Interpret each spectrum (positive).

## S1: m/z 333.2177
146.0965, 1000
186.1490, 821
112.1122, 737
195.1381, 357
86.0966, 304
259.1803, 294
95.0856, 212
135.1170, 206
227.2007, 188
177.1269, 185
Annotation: Tentative composition C19H29N2O3+. Estimated probability 0.58. RT = 298 s.
Fragment ions: m/z 259.1803 C16H23N2O+ (C3H6O2 lost); m/z 195.1381 C12H19O2+; m/z 186.1490 C10H20NO2+; m/z 177.1269 C12H17O+; m/z 146.0965 C10H12N+; m/z 135.1170 C10H15+; m/z 112.1122 C7H14N+; m/z 95.0856 C7H11+; m/z 86.0966 C5H12N+
Ranked candidates for C19H28N2O3 [M+H]+: 21% CCOC(=O)C(CC(C)C)N1CCNC(Cc2ccccc2)C1=O; 4% Nitropyrrolin B, CC(C)=CCCC(C)=CCCC1(C)OC1Cc1c[nH]c([N+](=O)[O-])c1; 75% none of these

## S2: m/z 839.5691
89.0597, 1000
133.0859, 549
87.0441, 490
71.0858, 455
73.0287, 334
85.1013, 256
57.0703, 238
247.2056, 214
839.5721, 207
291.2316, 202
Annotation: Tentative composition C41H84NaO15+. Another ion of the same compound would help confirm this. Estimated probability 0.50. RT = 423 s.
Fragment ions: m/z 839.5721 C41H84NaO15+ (precursor); m/z 291.2316 C19H31O2+; m/z 247.2056 C17H27O+; m/z 133.0859 C6H13O3+; m/z 89.0597 C4H9O2+; m/z 87.0441 C4H7O2+; m/z 85.1013 C6H13+; m/z 73.0287 C3H5O2+; m/z 71.0858 C5H11+; m/z 57.0703 C4H9+

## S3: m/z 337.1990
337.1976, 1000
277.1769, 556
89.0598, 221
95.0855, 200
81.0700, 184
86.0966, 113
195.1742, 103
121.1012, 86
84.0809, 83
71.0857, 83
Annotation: Fragments with one fitting formula: 121.1012 C9H13+, 95.0855 C7H11+, 89.0598 C4H9O2+, 86.0966 C5H12N+, 84.0809 C5H10N+, 81.0700 C6H9+, 71.0857 C5H11+. Commonly read as 89.0598 (polyethylene glycol unit), 86.0966 (leucine or isoleucine immonium), though other structures fit. RT = 364 s

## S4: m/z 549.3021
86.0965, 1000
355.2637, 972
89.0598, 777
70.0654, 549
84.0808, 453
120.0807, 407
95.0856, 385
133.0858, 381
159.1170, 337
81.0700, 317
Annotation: Fragments with one fitting formula: 159.1170 C12H15+, 133.0858 C6H13O3+, 120.0807 C8H10N+, 95.0856 C7H11+, 89.0598 C4H9O2+, 86.0965 C5H12N+, 84.0808 C5H10N+, 81.0700 C6H9+, 70.0654 C4H8N+. Commonly read as 133.0858 (polyethylene glycol unit), 120.0807 (phenylalanine immonium), 89.0598 (polyethylene glycol unit), though other structures fit. RT = 286 s

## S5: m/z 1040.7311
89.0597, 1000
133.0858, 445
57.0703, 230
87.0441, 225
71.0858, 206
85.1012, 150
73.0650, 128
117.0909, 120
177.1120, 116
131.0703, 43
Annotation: Fragments with one fitting formula: 133.0858 C6H13O3+, 117.0909 C6H13O2+, 89.0597 C4H9O2+, 87.0441 C4H7O2+, 85.1012 C6H13+, 73.0650 C4H9O+, 71.0858 C5H11+, 57.0703 C4H9+. Commonly read as 133.0858 (polyethylene glycol unit), 89.0597 (polyethylene glycol unit), though other structures fit. RT = 407 s

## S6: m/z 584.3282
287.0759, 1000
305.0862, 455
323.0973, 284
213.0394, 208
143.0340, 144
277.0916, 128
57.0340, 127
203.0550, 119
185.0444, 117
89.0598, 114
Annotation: Fragments with one fitting formula: 89.0598 C4H9O2+, 57.0340 C3H5O+. RT = 287 s

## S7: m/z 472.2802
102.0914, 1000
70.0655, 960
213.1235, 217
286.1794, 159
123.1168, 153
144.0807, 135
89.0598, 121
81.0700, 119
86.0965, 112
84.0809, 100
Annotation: Candidate ion formulas, none certain: C26H38N3O5+ 0.80. The first would be C26H37N3O5 as [M+H]+. Under C26H38N3O5+: fragment formulas: 286.1794 C18H24NO2+, 213.1235 C10H17N2O3+, 144.0807 C10H10N+, 123.1168 C9H15+, 102.0914 C5H12NO+, 86.0965 C5H12N+, 84.0809 C5H10N+, 81.0700 C6H9+, 70.0655 C4H8N+. RT = 280 s

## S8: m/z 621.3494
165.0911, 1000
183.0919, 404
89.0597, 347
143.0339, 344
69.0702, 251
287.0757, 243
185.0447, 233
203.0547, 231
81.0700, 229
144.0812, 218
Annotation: Fragments with one fitting formula: 144.0812 C10H10N+, 89.0597 C4H9O2+, 81.0700 C6H9+, 69.0702 C5H9+. Commonly read as 89.0597 (polyethylene glycol unit), though other structures fit. RT = 303 s

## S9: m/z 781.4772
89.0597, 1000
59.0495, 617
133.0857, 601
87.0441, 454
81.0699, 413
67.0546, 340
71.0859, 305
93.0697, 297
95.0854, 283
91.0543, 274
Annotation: Fragments with one fitting formula: 95.0854 C7H11+, 93.0697 C7H9+, 91.0543 C7H7+, 89.0597 C4H9O2+, 87.0441 C4H7O2+, 81.0699 C6H9+, 71.0859 C5H11+, 67.0546 C5H7+, 59.0495 C3H7O+. Commonly read as 91.0543 (benzyl or tropylium), 89.0597 (polyethylene glycol unit), though other structures fit. RT = 491 s

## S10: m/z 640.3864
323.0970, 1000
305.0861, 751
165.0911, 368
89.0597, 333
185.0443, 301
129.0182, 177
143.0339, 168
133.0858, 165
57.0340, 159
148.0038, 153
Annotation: Fragments with one fitting formula: 133.0858 C6H13O3+, 89.0597 C4H9O2+, 57.0340 C3H5O+. Commonly read as 133.0858 (polyethylene glycol unit), 89.0597 (polyethylene glycol unit), though other structures fit. RT = 351 s

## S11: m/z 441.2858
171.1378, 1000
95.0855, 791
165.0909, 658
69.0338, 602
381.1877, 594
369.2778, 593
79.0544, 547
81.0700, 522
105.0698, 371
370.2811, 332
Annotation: Fragments with one fitting formula: 105.0698 C8H9+, 95.0855 C7H11+, 81.0700 C6H9+, 79.0544 C6H7+, 69.0338 C4H5O+. Candidate ion formulas, none certain: C25H37N4O3+ 0.12. RT = 314 s

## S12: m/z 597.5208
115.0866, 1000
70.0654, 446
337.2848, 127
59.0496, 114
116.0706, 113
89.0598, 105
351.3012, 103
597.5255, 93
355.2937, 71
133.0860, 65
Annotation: Ion C35H69N2O5+, likely [M+H]+ of C35H68N2O5; structure open. Class: Carboxylic acids and derivatives. Estimated probability 0.96. RT = 494 s.
Fragment ions: m/z 597.5255 C35H69N2O5+ (precursor); m/z 355.2937 C20H39N2O3+; m/z 351.3012 C21H39N2O2+; m/z 337.2848 C20H37N2O2+; m/z 116.0706 C5H10NO2+; m/z 115.0866 C5H11N2O+; m/z 70.0654 C4H8N+; m/z 59.0496 C3H7O+
Ranked candidates for C35H68N2O5 [M+H]+: 10% CCCCCCCCCCCCC(CC(=O)NC(CCCN)C(=O)O)OC(=O)CCCCCCCCCCCC(C)C (in silico); 5% CC(C)CCCCCCCCCCCC(=O)OC(CCCCCCCCCC(C)C)CC(=O)NC(CCCN)C(=O)O (in silico); 3% CCCCCCCCCCCCCCC(=O)OC(CCCCCCC)CCCCCCC(=O)NC(CCCN)C(=O)O; 3% 5-amino-2-(9-undecanoyloxynonadecanoylamino)pentanoic acid, CCCCCCCCCCC(=O)OC(CCCCCCCCCC)CCCCCCCC(=O)NC(CCCN)C(=O)O; 79% none of these

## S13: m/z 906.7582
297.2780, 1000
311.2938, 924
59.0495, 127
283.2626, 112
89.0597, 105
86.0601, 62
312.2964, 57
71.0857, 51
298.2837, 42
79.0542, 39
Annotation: Fragments with one fitting formula: 89.0597 C4H9O2+, 86.0601 C4H8NO+, 71.0857 C5H11+, 59.0495 C3H7O+. RT = 537 s

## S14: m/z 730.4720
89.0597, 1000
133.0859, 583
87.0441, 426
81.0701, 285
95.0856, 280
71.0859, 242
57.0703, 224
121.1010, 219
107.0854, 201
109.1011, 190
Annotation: Tentative composition C38H68NO12+. Estimated probability 0.84. RT = 467 s.
Fragment ions: m/z 133.0859 C6H13O3+; m/z 121.1010 C9H13+; m/z 109.1011 C8H13+; m/z 107.0854 C8H11+; m/z 95.0856 C7H11+; m/z 89.0597 C4H9O2+; m/z 87.0441 C4H7O2+; m/z 81.0701 C6H9+; m/z 71.0859 C5H11+; m/z 57.0703 C4H9+

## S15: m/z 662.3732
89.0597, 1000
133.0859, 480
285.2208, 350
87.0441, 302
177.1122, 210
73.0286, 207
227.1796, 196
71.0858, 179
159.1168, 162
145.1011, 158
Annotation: Ion C32H56NO13+, likely [M+NH4]+ of C32H52O13; structure open. Estimated probability 0.89. RT = 360 s.
Fragment ions: m/z 285.2208 C20H29O+; m/z 227.1796 C17H23+; m/z 177.1122 C8H17O4+; m/z 159.1168 C12H15+; m/z 145.1011 C11H13+; m/z 133.0859 C6H13O3+; m/z 89.0597 C4H9O2+; m/z 87.0441 C4H7O2+; m/z 73.0286 C3H5O2+; m/z 71.0858 C5H11+

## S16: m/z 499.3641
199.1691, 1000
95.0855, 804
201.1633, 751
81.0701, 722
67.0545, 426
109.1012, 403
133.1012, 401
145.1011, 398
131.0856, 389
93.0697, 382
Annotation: Fragments with one fitting formula: 145.1011 C11H13+, 133.1012 C10H13+, 131.0856 C10H11+, 109.1012 C8H13+, 95.0855 C7H11+, 93.0697 C7H9+, 81.0701 C6H9+, 67.0545 C5H7+. Candidate ion formulas, none certain: C28H51O7+ 0.35. RT = 363 s

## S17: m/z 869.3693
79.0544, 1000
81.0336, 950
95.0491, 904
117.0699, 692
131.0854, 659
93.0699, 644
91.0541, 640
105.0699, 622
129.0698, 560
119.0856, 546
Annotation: Fragments with one fitting formula: 131.0854 C10H11+, 129.0698 C10H9+, 119.0856 C9H11+, 117.0699 C9H9+, 105.0699 C8H9+, 95.0491 C6H7O+, 93.0699 C7H9+, 91.0541 C7H7+, 81.0336 C5H5O+, 79.0544 C6H7+. Commonly read as 91.0541 (benzyl or tropylium), though other structures fit. RT = 350 s

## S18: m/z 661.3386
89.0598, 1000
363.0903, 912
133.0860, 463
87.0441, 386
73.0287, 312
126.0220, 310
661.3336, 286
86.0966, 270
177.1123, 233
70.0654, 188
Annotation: Fragments with one fitting formula: 133.0860 C6H13O3+, 89.0598 C4H9O2+, 87.0441 C4H7O2+, 86.0966 C5H12N+, 73.0287 C3H5O2+, 70.0654 C4H8N+. Commonly read as 133.0860 (polyethylene glycol unit), 89.0598 (polyethylene glycol unit), 86.0966 (leucine or isoleucine immonium), though other structures fit. RT = 304 s

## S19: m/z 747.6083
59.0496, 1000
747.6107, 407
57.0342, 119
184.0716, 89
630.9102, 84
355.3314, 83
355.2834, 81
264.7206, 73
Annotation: Fragments with one fitting formula: 59.0496 C3H7O+, 57.0342 C3H5O+. RT = 552 s

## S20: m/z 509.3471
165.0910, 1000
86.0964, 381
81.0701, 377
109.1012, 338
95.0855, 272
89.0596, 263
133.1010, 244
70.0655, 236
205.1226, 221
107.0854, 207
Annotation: Fragments with one fitting formula: 133.1010 C10H13+, 109.1012 C8H13+, 107.0854 C8H11+, 95.0855 C7H11+, 89.0596 C4H9O2+, 86.0964 C5H12N+, 81.0701 C6H9+, 70.0655 C4H8N+. Commonly read as 89.0596 (polyethylene glycol unit), 86.0964 (leucine or isoleucine immonium), 70.0655 (proline immonium), though other structures fit. RT = 287 s

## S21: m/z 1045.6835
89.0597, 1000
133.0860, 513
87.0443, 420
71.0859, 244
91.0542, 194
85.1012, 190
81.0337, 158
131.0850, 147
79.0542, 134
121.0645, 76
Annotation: Ion C52H101O20+, likely [2M+H]+ of C26H50O10; structure open. Another ion of the same compound would help confirm this. Estimated probability 0.84. RT = 407 s.
Fragment ions: m/z 133.0860 C6H13O3+; m/z 131.0850 C10H11+; m/z 121.0645 C8H9O+; m/z 91.0542 C7H7+; m/z 89.0597 C4H9O2+; m/z 87.0443 C4H7O2+; m/z 85.1012 C6H13+; m/z 81.0337 C5H5O+; m/z 79.0542 C6H7+; m/z 71.0859 C5H11+

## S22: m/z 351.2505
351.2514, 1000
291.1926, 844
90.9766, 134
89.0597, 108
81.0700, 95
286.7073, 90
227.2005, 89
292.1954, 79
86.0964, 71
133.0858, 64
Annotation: Fragments with one fitting formula: 133.0858 C6H13O3+, 89.0597 C4H9O2+, 86.0964 C5H12N+, 81.0700 C6H9+. RT = 383 s

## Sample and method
Source: Homo sapiens
Instrument: Q Exactive
Study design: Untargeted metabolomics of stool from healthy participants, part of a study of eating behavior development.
Clinical group: healthy
Material: stool
Extract: ethanol-water (9:1)
Method: C18 RP-UHPLC, Q Exactive, positive mode
Study: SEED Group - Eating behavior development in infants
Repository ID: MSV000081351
